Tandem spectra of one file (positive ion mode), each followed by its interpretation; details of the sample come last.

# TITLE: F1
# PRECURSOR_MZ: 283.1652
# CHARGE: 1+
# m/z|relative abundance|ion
54.9851|12|
57.0080|2|
88.0431|40|
142.0860|100|C7H12NO2+
Call: Ion formula probably C14H23N2O4+. (p = 0.65). Eluted at 535 s.

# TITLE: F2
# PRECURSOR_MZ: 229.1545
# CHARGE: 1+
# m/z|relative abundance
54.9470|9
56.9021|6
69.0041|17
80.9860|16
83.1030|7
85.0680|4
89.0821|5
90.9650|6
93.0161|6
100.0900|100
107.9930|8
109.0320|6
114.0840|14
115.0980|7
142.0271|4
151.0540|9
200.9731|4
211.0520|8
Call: Ion formula probably C11H21N2O3+. A better scan would help confirm this. Much of the strong signal is not assigned to this ion. Eluted at 535 s.

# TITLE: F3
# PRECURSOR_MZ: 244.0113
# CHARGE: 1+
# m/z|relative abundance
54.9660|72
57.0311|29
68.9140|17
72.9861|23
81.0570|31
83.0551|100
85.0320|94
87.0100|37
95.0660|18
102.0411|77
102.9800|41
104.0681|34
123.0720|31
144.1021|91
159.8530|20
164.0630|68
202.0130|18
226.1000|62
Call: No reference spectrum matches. No confident formula. Eluted at 536 s.

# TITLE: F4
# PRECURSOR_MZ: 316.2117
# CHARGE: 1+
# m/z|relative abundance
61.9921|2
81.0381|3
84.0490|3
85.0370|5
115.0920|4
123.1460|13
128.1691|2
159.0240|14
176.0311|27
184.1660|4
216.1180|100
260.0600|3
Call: The ion is C16H30NO5+. A better scan would help confirm this. Much of the strong signal is not assigned to this ion. Eluted at 540 s.

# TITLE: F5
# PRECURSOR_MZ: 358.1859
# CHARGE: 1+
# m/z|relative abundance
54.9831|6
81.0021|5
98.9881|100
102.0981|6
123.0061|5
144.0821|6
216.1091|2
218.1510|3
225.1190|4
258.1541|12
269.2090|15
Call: The ion is C17H28NO7+. A better scan would help confirm this. Much of the strong signal is not assigned to this ion. Eluted at 540 s.

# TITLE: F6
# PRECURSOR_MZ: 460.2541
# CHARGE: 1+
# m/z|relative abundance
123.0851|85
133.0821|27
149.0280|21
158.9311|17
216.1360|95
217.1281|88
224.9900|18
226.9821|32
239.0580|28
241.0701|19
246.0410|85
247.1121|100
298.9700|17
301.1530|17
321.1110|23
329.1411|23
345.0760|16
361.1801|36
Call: Ion formula probably C22H38NO9+. A better scan would help confirm this. Eluted at 540 s.

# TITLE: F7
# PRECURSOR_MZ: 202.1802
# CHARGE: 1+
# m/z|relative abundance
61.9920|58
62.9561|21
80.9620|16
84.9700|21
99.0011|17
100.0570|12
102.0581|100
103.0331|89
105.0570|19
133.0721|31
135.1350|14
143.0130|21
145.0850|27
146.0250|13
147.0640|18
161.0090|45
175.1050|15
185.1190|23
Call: Ion formula probably C11H24NO2+. Much of the strong signal is not assigned to this ion. Eluted at 540 s.

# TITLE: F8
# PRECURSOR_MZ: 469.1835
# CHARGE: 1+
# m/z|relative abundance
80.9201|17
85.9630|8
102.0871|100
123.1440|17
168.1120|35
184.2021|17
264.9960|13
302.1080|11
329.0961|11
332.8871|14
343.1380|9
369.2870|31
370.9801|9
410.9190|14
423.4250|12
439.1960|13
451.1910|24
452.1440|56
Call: Ion formula probably C24H30NaO8+. Eluted at 540 s.

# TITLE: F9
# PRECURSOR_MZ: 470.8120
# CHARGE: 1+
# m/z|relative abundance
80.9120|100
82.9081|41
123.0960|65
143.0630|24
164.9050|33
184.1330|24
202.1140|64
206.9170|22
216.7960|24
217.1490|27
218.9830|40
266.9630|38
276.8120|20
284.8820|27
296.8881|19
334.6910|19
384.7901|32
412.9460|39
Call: Likely inorganic or metal-containing ion. (p = 0.65). Eluted at 540 s.

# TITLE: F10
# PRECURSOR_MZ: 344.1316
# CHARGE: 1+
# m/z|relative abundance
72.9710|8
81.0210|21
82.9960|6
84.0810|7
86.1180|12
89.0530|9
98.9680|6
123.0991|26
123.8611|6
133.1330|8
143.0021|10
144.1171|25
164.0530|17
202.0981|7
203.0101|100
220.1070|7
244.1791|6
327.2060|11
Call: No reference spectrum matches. No confident formula. Eluted at 541 s.

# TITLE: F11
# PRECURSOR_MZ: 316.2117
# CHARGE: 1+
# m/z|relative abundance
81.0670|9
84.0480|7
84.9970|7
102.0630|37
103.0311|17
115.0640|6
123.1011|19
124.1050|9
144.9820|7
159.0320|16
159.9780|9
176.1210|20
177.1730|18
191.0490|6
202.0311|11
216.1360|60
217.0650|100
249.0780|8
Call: The ion is C16H30NO5+. A better scan would help confirm this. Much of the strong signal is not assigned to this ion. Eluted at 541 s.

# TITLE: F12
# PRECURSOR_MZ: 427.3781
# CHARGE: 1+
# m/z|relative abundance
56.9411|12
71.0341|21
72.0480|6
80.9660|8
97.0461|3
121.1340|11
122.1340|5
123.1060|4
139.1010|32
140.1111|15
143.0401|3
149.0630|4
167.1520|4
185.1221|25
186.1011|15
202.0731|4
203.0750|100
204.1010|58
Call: The ion is C26H51O4+. A better scan would help confirm this. Much of the strong signal is not assigned to this ion. Eluted at 541 s.

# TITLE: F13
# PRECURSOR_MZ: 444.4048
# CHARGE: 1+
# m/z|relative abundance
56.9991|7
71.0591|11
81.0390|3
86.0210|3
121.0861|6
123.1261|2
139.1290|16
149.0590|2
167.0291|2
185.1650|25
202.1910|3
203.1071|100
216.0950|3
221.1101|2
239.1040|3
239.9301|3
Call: Ion formula probably C26H54NO4+. Eluted at 541 s.

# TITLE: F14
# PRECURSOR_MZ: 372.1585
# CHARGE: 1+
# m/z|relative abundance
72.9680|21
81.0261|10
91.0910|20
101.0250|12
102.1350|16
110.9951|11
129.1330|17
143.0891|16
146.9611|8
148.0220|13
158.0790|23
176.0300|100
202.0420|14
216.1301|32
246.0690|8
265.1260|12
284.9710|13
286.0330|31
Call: The ion is C19H23ClN5O+. A better scan would help confirm this. Much of the strong signal is not assigned to this ion. Eluted at 541 s.

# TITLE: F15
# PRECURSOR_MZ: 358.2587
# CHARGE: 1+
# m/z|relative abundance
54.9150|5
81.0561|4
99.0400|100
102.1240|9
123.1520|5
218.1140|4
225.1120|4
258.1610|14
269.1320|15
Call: Ion formula probably C19H36NO5+. A better scan would help confirm this. Much of the strong signal is not assigned to this ion. Eluted at 541 s.

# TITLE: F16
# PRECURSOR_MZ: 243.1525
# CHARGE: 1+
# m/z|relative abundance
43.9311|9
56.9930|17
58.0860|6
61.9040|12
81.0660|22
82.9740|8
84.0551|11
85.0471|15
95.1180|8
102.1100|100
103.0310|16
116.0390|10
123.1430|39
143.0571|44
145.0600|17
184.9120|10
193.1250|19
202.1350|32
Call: Ion formula probably C12H23N2OS+. A better scan would help confirm this. Much of the strong signal is not assigned to this ion. Eluted at 541 s.

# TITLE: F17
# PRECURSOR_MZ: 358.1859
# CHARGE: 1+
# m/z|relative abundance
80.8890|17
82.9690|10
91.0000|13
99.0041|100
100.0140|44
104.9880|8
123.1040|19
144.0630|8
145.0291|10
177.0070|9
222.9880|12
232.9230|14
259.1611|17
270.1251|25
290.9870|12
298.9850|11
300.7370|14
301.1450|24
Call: Ion formula probably C17H28NO7+. Much of the strong signal is not assigned to this ion. Eluted at 541 s.

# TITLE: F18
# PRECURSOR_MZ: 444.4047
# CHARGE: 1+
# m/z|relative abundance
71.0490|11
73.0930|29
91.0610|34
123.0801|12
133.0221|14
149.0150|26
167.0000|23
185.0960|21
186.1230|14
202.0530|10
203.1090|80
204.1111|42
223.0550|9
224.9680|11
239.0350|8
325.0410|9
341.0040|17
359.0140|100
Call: Ion formula probably C26H54NO4+. Much of the strong signal is not assigned to this ion. Eluted at 542 s.

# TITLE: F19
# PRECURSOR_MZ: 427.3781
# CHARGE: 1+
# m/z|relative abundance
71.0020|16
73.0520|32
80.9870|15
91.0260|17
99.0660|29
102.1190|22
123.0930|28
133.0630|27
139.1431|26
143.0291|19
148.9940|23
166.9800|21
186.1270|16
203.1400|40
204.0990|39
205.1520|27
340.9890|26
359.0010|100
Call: The ion is C26H51O4+. A better scan would help confirm this. Much of the strong signal is not assigned to this ion. Eluted at 542 s.

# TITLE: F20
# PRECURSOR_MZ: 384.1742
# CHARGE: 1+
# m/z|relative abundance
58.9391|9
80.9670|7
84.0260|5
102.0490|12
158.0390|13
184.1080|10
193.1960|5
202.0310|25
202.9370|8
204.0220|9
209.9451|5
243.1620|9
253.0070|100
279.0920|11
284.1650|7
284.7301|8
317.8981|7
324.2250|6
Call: Ion formula probably C21H26N3O2S+. A better scan would help confirm this. Eluted at 543 s.

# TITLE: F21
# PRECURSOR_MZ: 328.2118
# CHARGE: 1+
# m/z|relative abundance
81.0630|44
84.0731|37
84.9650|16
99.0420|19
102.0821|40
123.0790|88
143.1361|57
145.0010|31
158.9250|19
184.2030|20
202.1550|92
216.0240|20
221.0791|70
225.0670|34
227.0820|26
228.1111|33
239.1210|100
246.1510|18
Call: Ion formula probably C17H30NO5+. Much of the strong signal is not assigned to this ion. Eluted at 543 s.

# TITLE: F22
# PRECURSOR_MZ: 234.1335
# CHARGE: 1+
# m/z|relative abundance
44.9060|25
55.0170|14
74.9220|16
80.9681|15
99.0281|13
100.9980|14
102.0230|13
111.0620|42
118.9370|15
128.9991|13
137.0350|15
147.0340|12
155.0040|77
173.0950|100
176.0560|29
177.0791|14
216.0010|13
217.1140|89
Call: Ion formula probably C10H20NO5+. Much of the strong signal is not assigned to this ion. Eluted at 543 s.

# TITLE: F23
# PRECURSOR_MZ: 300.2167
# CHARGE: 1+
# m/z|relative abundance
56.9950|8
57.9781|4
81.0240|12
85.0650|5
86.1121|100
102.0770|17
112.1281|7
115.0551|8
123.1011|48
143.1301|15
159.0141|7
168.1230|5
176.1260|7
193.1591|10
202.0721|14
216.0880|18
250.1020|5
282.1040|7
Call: Ion formula probably C16H30NO4+. A better scan would help confirm this. Much of the strong signal is not assigned to this ion. Eluted at 543 s.

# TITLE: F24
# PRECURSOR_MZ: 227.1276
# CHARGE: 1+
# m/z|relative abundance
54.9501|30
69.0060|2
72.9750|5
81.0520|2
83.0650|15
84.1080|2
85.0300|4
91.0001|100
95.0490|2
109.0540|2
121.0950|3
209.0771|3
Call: The ion is C12H19O4+. A better scan would help confirm this. Much of the strong signal is not assigned to this ion. Eluted at 543 s.

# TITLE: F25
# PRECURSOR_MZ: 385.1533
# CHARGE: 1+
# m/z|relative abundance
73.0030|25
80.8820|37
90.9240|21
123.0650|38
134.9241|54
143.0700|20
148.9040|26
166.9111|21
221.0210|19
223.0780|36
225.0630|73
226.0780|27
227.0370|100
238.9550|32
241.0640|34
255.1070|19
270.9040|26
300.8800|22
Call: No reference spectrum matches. No confident formula. Eluted at 543 s.

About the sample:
Organism or sample type: Homo sapiens
Mass spectrometer: Orbitrap Eclipse
Preparation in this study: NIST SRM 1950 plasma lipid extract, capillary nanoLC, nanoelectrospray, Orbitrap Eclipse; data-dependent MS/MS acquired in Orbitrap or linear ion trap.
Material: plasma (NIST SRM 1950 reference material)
Method: MS/MS in quadrupole linear ion trap
Dataset: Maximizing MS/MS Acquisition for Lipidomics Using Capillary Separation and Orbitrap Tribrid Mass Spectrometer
